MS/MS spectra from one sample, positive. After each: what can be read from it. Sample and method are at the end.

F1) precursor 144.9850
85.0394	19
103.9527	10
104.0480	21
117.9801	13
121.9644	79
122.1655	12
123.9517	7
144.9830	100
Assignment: Likely inorganic or metal-containing ion. A better scan would help confirm this. (p = 0.57). RT 575 s.

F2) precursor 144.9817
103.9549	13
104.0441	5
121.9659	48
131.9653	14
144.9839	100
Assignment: Likely inorganic or metal-containing ion. (p = 0.80). RT 594 s.

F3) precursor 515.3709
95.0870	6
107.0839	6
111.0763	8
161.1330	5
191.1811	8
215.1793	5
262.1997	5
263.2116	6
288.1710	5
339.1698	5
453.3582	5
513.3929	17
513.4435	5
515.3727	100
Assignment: Ion formula probably C32H51O5+. A better scan would help confirm this. RT 525 s.

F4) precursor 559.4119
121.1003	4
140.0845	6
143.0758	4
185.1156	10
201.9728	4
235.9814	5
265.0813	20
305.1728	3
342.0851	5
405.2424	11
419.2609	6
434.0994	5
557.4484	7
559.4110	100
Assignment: Ion formula probably C33H60KO4+. This ion alone may not settle the call. RT 522 s.

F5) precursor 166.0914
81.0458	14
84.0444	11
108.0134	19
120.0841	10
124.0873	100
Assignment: Unassigned. RT 600 s.

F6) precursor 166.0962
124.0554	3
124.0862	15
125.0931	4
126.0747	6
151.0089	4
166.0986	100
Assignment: Ion formula probably C8H12N3O+. A better scan would help confirm this. RT 551 s.

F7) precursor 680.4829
251.0507	13
327.0770	26	C18H16O4P+
328.0894	9
383.1413	33	C22H24O4P+
439.2079	60
495.2637	52	C30H40O4P+
496.2670	23
497.2700	13
551.3271	55	C34H48O4P+
552.3346	17	C34H49O4P+•
607.3903	66	C38H56O4P+ (C4H11N lost)
608.3934	29
663.4545	100	C42H64O4P+ (NH3 lost)
664.4583	50
Assignment: [M+NH4]+ of C42H63O4P, probably Tris(2,4-di-tert-butylphenyl)phosphate, CC(C)(C)c1ccc(OP(=O)(Oc2ccc(C(C)(C)C)cc2C(C)(C)C)Oc2ccc(C(C)(C)C)cc2C(C)(C)C)c(C(C)(C)C)c1. Class: Organic phosphoric acids and derivatives. A better scan would help confirm this. (p = 0.75). RT 591 s.
Chance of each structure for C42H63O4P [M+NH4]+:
- Tris(2,4-di-tert-butylphenyl)phosphate, CC(C)(C)c1ccc(OP(=O)(Oc2ccc(C(C)(C)C)cc2C(C)(C)C)Oc2ccc(C(C)(C)C)cc2C(C)(C)C)c(C(C)(C)C)c1 (0.75)
- other (0.25)

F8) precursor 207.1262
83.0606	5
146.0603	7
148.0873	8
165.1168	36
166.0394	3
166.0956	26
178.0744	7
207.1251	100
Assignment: Neutral losses: C2H2O to 165.1168. Low-mass fragments fit 83.0606 C4H7N2+. RT 529 s.

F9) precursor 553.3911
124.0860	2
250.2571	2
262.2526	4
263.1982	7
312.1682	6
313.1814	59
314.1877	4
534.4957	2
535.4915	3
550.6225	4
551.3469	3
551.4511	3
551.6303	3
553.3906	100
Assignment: Likely CCCCCCCCCCCCOC(=O)CCSCCC(=O)OCCCCCCC(O)CCCCC or a close isomer (C30H58O5S, [M+Na]+). Class: Carboxylic acids and derivatives. This ion alone may not settle the call. (p = 0.75). RT 535 s.

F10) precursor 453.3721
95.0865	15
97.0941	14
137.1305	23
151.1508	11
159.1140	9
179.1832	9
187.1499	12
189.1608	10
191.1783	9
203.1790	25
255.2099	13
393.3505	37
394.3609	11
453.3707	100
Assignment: The ion is C31H49O2+. RT 527 s.

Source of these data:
Sample origin: Homo sapiens
Instrument: maXis
Preparation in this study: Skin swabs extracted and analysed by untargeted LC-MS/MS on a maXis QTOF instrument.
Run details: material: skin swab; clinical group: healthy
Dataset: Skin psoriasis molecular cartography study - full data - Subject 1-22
Keywords: Skin, Psoriasis
Accession: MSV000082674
